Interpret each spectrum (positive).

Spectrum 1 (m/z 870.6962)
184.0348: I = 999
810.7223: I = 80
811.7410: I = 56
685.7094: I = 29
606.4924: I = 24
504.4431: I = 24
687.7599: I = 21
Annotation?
Best ion formula, uncertain: C50H97NO8P+. This scan alone may not settle the call. It comes off at 24.4 min.

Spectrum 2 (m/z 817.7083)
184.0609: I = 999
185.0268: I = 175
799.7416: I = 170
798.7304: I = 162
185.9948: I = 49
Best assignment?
Best ion formula, uncertain: C47H96N2O6P+. What was isolated is the M+2 isotope of that ion. It comes off at 24.4 min.

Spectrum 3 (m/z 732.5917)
420.3354: I = 999
369.3530: I = 875 "C27H45+"
392.3069: I = 583
714.5842: I = 458
313.2985: I = 181
341.3485: I = 141
266.2997: I = 68
184.0347: I = 22
Best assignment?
Best ion formula, uncertain: C41H83NO7P+. (p = 0.51). It comes off at 24.1 min.

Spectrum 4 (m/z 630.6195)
262.2539: I = 999 "C18H32N+"
280.2645: I = 214 "C18H34NO+"
264.2694: I = 186 "C18H34N+"
250.2539: I = 122 "C17H32N+"
282.2801: I = 41 "C18H36NO+"
368.3899: I = 23
252.2696: I = 21
630.6235: I = 21 "C42H80NO2+ precursor"
Identity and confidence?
Tentatively the lipid Cer 42:2;O2 (C42H81NO3, [M+H-H2O]+). (p = 0.65). It comes off at 24.7 min.

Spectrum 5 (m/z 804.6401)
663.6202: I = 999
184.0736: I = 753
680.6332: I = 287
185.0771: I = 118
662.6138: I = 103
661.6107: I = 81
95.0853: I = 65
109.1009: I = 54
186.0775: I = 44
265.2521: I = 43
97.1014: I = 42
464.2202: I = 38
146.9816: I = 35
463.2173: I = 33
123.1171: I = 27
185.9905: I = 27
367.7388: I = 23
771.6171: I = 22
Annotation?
Losses from the precursor: C2H8NO4P to 663.6202. Fragments with one fitting formula: 109.1009 C8H13+, 95.0853 C7H11+. It comes off at 24.5 min.

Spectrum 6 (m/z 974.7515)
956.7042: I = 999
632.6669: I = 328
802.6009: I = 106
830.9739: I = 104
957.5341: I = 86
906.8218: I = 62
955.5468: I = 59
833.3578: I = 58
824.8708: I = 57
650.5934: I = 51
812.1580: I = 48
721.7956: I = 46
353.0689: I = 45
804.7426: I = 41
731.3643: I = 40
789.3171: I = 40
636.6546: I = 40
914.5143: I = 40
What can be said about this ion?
Best ion formula, uncertain: C54H104NO13+. This scan alone may not settle the call. Much of the strong signal is not assigned to this ion. It comes off at 24.2 min.

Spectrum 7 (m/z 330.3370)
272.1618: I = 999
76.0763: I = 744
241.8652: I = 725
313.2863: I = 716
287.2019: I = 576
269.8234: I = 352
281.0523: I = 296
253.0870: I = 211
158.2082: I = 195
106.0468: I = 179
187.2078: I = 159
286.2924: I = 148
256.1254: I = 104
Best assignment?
Best ion formula, uncertain: C20H44NO2+. Much of the strong signal is not assigned to this ion. It comes off at 24.5 min.

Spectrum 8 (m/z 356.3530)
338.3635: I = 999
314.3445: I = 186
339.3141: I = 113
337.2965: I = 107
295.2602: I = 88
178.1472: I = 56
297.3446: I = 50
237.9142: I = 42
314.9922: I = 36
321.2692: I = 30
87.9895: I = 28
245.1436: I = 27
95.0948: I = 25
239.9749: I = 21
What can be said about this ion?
Best ion formula, uncertain: C22H46NO2+. Much of the strong signal is not assigned to this ion. It comes off at 24.1 min.

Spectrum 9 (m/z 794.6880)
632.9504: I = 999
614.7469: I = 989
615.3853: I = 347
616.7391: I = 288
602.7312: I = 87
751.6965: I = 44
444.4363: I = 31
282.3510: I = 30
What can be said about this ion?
The ion is C48H92NO7+. This scan alone may not settle the call. Much of the strong signal is not assigned to this ion. It comes off at 24.6 min.

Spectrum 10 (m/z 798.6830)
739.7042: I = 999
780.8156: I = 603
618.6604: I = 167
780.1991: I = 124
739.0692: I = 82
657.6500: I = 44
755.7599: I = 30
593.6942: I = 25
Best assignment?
Best ion formula, uncertain: C47H92NO8+. This scan alone may not settle the call. Much of the strong signal is not assigned to this ion. It comes off at 24.2 min.

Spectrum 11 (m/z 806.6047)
164.0088: I = 999 "C2H8NNaO4P+"
763.5630: I = 857 "C43H81NaO7P+ (C2H5N lost)"
120.9664: I = 702
307.3004: I = 417 "C21H39O+"
665.5859: I = 374
495.2858: I = 315 "C25H45NaO6P+"
806.5937: I = 285
643.6042: I = 265 "C43H79O3+"
95.0857: I = 161 "C7H11+"
145.9982: I = 139 "C2H6NNaO3P+"
121.1014: I = 109 "C9H13+"
109.1014: I = 101 "C8H13+"
184.0737: I = 98
262.2535: I = 94 "C18H32N+"
445.2699: I = 92 "C21H43NaO6P+"
135.1172: I = 88 "C10H15+"
167.9801: I = 83
97.0650: I = 74 "C6H9O+"
What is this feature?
Best ion formula, uncertain: C45H86NNaO7P+. Likely class: Glycerophospholipids. (p = 0.65). It comes off at 24.3 min.

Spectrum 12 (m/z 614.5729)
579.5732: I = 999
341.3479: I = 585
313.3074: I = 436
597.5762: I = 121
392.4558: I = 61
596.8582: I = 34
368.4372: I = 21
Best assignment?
Best ion formula, uncertain: C37H76NO5+. This scan alone may not settle the call. It comes off at 24.4 min.

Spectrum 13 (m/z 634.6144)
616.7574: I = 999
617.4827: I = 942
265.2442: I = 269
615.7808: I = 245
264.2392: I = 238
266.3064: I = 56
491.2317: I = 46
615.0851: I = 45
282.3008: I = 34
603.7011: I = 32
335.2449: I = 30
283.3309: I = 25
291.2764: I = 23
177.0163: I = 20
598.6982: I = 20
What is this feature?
Best ion formula, uncertain: C41H80NO3+. This scan alone may not settle the call. Much of the strong signal is not assigned to this ion. It comes off at 24.2 min.

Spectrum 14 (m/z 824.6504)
765.5797: I = 999 "C43H83NaO7P+ (C3H9N lost)"
146.9823: I = 761 "C2H5NaO4P+"
619.6043: I = 502 "C41H79O3+"
641.5917: I = 333
640.6024: I = 185
824.6551: I = 122 "C46H92NNaO7P+ precursor"
184.0739: I = 85
764.5914: I = 77
What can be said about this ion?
Best ion formula, uncertain: C46H92NNaO7P+. Likely class: Glycerophospholipids. (p = 0.64). It comes off at 24.1 min.

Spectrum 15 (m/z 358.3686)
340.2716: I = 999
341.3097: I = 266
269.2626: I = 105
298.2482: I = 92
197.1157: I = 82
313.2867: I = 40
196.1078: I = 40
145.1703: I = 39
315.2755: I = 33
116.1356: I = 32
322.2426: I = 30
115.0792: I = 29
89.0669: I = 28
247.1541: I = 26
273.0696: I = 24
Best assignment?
Best ion formula, uncertain: C22H48NO2+. Much of the strong signal is not assigned to this ion. It comes off at 24.7 min.

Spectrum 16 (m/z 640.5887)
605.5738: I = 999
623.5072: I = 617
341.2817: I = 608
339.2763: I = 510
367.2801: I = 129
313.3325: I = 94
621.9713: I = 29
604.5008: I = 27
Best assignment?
Best ion formula, uncertain: C39H78NO5+. (p = 0.65). It comes off at 24.4 min.

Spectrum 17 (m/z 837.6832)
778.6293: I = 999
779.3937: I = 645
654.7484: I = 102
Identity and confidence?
The ion is C47H95N2NaO6P+. This scan alone may not settle the call. It comes off at 24.4 min.

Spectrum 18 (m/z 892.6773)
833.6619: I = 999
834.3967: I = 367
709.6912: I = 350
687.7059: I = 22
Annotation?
Ion C50H96NNaO8P+, likely [M+Na]+ of C50H96NO8P; structure open. Likely class: Glycerophospholipids. This scan alone may not settle the call. (p = 0.91). It comes off at 24.3 min.

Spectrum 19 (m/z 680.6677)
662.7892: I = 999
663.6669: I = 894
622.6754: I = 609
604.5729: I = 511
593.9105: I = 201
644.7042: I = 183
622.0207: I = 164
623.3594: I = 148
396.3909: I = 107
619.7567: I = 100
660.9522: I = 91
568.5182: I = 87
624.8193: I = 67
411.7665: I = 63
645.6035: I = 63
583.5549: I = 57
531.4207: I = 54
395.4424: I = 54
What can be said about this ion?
Reads as inorganic or metal-containing ion. (p = 0.65). It comes off at 24.7 min.

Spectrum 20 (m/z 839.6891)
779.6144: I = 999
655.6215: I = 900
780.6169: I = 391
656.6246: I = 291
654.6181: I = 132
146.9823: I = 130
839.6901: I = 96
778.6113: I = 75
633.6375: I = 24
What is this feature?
Best ion formula, uncertain: C47H95N2NaO6P+. What was isolated is the M+2 isotope of that ion. It comes off at 24.5 min.

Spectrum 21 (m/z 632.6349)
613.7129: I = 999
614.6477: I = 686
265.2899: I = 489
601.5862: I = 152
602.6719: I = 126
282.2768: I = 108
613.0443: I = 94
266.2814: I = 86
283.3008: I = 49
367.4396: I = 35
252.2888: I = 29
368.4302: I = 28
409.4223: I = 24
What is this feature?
Reads as inorganic or metal-containing ion. (p = 0.80). It comes off at 24.6 min.

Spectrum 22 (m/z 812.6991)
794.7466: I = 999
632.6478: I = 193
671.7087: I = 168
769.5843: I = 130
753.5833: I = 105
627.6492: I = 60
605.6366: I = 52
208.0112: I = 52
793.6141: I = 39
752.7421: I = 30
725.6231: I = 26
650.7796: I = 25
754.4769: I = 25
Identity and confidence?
Best ion formula, uncertain: C48H94NO8+. This scan alone may not settle the call. Much of the strong signal is not assigned to this ion. It comes off at 24.7 min.

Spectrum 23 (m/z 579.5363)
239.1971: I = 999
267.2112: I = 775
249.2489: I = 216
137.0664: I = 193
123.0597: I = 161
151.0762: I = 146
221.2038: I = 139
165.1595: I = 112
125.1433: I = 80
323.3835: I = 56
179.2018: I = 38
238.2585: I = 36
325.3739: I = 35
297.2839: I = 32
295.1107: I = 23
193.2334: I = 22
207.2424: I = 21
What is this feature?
The ion is C37H71O4+. This scan alone may not settle the call. It comes off at 24.4 min.

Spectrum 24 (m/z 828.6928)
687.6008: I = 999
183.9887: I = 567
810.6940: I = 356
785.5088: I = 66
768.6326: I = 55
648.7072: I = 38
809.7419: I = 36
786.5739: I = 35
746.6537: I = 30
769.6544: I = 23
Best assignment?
Probably HexCer 42:0;O4, C48H95NO10, as [M+H-H2O]+. (p = 0.76). It comes off at 24.3 min.

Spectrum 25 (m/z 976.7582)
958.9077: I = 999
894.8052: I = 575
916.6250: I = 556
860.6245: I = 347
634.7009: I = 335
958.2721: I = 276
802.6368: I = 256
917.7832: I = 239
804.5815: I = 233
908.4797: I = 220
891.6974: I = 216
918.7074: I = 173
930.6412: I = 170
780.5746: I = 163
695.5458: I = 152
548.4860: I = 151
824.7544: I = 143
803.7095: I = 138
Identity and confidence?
Best ion formula, uncertain: C54H104NO13+. What was isolated is the M+2 isotope of that ion. It comes off at 24.2 min.

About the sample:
Source: Homo sapiens
Instrument: LTQ Orbitrap Velos
Strain: HEK293T
Material: cells
Time: 48 h
Dataset: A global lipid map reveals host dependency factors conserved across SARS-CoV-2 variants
